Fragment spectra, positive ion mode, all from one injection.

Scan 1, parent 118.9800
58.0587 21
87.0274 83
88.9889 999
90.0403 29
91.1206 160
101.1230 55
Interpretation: Reads as inorganic or metal-containing ion. This scan alone may not settle the call. (p = 0.78). Observed at 8.8 min.

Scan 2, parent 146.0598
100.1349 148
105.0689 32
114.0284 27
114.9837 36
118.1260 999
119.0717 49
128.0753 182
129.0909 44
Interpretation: Ion formula probably C9H8NO+. This scan alone may not settle the call. Some main peaks are unassigned, so the spectrum may be mixed. Observed at 9.0 min.

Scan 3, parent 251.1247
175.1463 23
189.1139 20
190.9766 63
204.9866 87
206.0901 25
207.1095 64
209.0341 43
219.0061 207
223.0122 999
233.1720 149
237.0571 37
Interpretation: Ion formula probably C12H20NaO4+. This ion alone may not settle the call. Some main peaks are unassigned, so the spectrum may be mixed. Observed at 9.1 min.

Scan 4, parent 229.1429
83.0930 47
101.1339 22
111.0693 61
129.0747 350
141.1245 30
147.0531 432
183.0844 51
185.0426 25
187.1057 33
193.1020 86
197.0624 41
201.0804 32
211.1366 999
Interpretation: Ion formula probably C12H21O4+. This scan alone may not settle the call. Some main peaks are unassigned, so the spectrum may be mixed. Observed at 9.2 min.

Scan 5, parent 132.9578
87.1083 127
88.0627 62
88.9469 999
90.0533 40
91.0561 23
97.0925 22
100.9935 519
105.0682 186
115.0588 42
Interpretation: Reads as inorganic or metal-containing ion. This scan alone may not settle the call. (p = 0.72). Observed at 9.2 min.

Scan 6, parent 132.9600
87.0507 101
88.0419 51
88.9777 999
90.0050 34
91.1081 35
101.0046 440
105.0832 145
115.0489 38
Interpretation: Reads as inorganic or metal-containing ion. This scan alone may not settle the call. (p = 0.78). Observed at 9.4 min.

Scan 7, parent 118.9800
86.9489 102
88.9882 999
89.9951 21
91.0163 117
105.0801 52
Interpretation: Reads as inorganic or metal-containing ion. This scan alone may not settle the call. (p = 0.78). Observed at 9.8 min.

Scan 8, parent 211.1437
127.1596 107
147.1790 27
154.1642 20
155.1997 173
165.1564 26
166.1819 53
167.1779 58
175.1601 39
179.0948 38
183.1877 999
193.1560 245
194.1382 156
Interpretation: Ion formula probably C11H19N2O2+. This scan alone may not settle the call. Some main peaks are unassigned, so the spectrum may be mixed. Observed at 10.0 min.

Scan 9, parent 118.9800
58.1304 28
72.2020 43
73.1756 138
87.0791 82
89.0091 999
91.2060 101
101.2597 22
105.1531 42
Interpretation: Reads as inorganic or metal-containing ion. This scan alone may not settle the call. (p = 0.78). Observed at 10.1 min.

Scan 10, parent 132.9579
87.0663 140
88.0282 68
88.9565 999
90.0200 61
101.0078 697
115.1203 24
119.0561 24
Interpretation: Reads as inorganic or metal-containing ion. This scan alone may not settle the call. (p = 0.65). Observed at 10.1 min.

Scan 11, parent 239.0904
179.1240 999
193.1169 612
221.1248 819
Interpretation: Ion formula C12H15O5+; adduct and structure open. This scan alone may not settle the call. Some main peaks are unassigned, so the spectrum may be mixed. Observed at 10.2 min.

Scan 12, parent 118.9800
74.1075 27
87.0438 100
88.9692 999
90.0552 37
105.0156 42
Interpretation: Reads as inorganic or metal-containing ion. This scan alone may not settle the call. (p = 0.78). Observed at 10.4 min.

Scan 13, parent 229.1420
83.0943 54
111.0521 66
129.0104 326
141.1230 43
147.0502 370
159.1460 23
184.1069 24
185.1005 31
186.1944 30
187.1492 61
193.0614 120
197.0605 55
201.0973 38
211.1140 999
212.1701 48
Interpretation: Ion formula probably C12H21O4+. This scan alone may not settle the call. Some main peaks are unassigned, so the spectrum may be mixed. Observed at 10.5 min.

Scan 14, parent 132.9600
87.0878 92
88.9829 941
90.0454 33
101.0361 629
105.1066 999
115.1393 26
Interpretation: Reads as inorganic or metal-containing ion. This scan alone may not settle the call. (p = 0.78). Observed at 10.7 min.

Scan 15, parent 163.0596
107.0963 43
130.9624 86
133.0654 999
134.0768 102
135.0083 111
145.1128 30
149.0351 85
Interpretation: Ion formula probably C6H11O5+. This scan alone may not settle the call. Some main peaks are unassigned, so the spectrum may be mixed. Observed at 10.7 min.

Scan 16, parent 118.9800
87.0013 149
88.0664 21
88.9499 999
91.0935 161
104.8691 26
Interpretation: Reads as inorganic or metal-containing ion. This scan alone may not settle the call. (p = 0.78). Observed at 10.8 min.

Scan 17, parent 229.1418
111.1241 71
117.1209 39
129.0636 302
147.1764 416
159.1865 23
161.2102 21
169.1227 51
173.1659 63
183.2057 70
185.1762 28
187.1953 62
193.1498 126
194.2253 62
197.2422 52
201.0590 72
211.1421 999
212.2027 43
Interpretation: Ion formula probably C12H21O4+. This scan alone may not settle the call. Some main peaks are unassigned, so the spectrum may be mixed. Observed at 11.0 min.

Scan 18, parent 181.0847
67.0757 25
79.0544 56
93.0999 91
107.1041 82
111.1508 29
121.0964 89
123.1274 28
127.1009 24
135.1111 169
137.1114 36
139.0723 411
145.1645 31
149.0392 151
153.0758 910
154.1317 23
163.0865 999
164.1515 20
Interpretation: Ion formula probably C10H13O3+. This scan alone may not settle the call. Some main peaks are unassigned, so the spectrum may be mixed. Observed at 11.2 min.

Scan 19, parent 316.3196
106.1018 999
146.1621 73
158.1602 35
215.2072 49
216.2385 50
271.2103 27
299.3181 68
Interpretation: Ion formula probably C19H42NO2+. This scan alone may not settle the call. Some main peaks are unassigned, so the spectrum may be mixed. Observed at 11.2 min.

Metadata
Species: Homo sapiens
Instrument: LTQ Orbitrap Velos (Thermo Scientific)
Study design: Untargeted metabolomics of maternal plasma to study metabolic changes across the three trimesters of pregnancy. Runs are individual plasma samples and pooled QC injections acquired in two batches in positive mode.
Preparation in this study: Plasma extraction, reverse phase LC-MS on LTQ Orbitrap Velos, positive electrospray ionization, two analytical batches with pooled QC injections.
Material: maternal plasma
Project: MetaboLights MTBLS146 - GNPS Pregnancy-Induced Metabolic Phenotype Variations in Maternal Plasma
